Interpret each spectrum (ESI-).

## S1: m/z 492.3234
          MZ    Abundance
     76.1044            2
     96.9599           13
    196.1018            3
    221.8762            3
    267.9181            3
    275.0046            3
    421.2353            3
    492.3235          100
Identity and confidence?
Tentative composition C29H47O4S-. What was isolated is the M+1 isotope of that ion. tR 7.5 min. Collision energy 30.

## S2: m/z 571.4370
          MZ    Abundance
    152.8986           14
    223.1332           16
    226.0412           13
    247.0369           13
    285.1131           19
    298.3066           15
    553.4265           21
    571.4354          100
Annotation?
Tentative composition C36H59O5-. tR 7.5 min. Collision energy 30.
Peak assignments: 571.4354: C36H59O5- precursor; 553.4265: C36H57O4- (loss of H2O); 285.1131: C17H17O4-; 223.1332: C13H19O3-

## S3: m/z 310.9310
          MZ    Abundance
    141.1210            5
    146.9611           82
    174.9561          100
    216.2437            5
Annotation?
Reads as inorganic or metal-containing ion. The spectrum may be mixed. tR 7.6 min. Collision energy 30.

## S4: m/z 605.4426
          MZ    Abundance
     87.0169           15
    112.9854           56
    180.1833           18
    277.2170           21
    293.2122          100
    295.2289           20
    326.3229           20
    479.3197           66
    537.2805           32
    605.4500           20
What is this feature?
Tentative composition C36H61O7-. Much of the strong signal is not assigned to this ion. The spectrum may be mixed. tR 7.6 min. Collision energy 30.

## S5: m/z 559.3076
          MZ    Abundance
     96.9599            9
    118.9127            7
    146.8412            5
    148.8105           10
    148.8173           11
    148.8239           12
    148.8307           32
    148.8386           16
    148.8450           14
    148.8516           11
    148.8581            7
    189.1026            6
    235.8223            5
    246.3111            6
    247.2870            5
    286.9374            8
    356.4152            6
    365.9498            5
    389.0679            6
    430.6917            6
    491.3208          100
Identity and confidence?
[M-H+HCOONa]- of C29H48O4S; a weak lead is CCC(C=CC(C)C1CCC2C3CC=C4CC(OS(=O)(=O)O)CCC4(C)C3CCC12C)C(C)C or something close to it. Another ion of the same compound would help confirm this. tR 7.6 min. Collision energy 30.
Peak assignments: 96.9599: HO4S-

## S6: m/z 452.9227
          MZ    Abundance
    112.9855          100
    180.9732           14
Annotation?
Likely salt cluster ion: C7H7O14Na6-. tR 7.6 min. Collision energy 30.

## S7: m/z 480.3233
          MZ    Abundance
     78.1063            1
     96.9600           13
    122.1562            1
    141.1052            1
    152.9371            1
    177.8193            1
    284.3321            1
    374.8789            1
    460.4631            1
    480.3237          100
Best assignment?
[M-H]- of C28H48O4S; a weak lead is CC(C)C(C)CCC(C)C1CCC2C3CC=C4CC(OS(=O)(=O)O)CCC4(C)C3CCC12C or something close to it. What was isolated is the M+1 isotope of that ion. tR 7.6 min. Collision energy 30.

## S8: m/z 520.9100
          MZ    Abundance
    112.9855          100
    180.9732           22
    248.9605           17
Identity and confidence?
Reads as inorganic or metal-containing ion. tR 7.6 min. Collision energy 30.

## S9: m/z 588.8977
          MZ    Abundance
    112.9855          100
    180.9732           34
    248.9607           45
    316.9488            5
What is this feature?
Reads as inorganic or metal-containing ion. tR 7.6 min. Collision energy 30.

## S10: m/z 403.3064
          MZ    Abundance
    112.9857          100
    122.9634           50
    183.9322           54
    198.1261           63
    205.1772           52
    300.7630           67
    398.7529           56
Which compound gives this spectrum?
Tentative composition C22H43O6-. A better scan would help confirm this. Much of the strong signal is not assigned to this ion. tR 7.6 min. Collision energy 30.

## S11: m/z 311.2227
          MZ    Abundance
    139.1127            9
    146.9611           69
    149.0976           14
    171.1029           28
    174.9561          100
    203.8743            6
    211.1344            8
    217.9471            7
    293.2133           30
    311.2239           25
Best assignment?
Tentative composition C18H31O4-. Much of the strong signal is not assigned to this ion. tR 7.6 min. Collision energy 30.

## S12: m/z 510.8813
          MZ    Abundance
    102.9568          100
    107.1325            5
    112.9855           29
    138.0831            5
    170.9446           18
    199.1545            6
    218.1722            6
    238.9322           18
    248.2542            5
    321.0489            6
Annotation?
Reads as inorganic or metal-containing ion. tR 7.6 min. Collision energy 30.

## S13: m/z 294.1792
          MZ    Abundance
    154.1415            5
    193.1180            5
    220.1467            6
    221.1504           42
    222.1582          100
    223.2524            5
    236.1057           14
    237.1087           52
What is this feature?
Composition C17H25O4-; not identified further. What was isolated is the M+1 isotope of that ion. tR 7.6 min. Collision energy 30.

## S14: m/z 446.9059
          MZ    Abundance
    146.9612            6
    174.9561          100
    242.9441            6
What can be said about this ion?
Reads as inorganic or metal-containing ion. A better scan would help confirm this. tR 7.6 min. Collision energy 30.

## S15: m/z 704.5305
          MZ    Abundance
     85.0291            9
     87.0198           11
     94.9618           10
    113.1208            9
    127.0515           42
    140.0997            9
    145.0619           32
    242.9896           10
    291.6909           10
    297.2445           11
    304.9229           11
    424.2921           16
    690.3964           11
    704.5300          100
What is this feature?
Likely formula C41H72N2O7 ([M-H]-, ion C41H71N2O7-). Likely class: Carboxylic acids and derivatives. What was isolated is the M+1 isotope of that ion. tR 7.6 min. Collision energy 30.

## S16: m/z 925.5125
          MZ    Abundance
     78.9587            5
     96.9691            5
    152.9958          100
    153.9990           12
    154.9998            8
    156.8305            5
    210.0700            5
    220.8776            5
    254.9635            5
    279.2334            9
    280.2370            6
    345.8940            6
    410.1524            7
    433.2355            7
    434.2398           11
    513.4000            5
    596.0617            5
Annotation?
[M-H]- of C45H82O15P2: DLCL 36:4, CCCCCC=CC=CCCCCCCCCC(=O)OCC(O)COP(=O)(O)OCC(O)COP(=O)(O)OCC(O)COC(=O)CCCCCCCCC=CC=CCCCCC, or an isomer much like it. Likely class: Glycerophospholipids. What was isolated is the M+2 isotope of that ion. tR 7.6 min. Collision energy 30.

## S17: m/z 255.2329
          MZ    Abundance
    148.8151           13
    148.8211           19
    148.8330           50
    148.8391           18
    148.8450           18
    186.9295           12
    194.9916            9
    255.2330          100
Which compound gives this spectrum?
Tentative composition C16H31O2-. A better scan would help confirm this. Much of the strong signal is not assigned to this ion. tR 7.6 min. Collision energy 30.

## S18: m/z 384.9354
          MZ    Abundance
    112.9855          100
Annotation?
Likely salt cluster ion: C6O6F9Na2-. tR 7.6 min. Collision energy 30.

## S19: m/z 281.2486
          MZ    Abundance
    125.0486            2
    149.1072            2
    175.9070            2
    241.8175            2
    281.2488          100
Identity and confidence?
Tentative composition C18H33O2-. tR 7.6 min. Collision energy 30.

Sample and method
Source: Helicoverpa armigera
MS platform: Thermo Fusion Tribrid Orbitrap
Study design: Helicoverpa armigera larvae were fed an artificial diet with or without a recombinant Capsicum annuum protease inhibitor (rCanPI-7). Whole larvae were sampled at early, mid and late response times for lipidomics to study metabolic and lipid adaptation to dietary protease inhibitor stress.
Material: whole larvae
Method: negative mode
Time: late response (48 h)
Treatment: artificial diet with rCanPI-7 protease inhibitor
Medium: artificial diet
Data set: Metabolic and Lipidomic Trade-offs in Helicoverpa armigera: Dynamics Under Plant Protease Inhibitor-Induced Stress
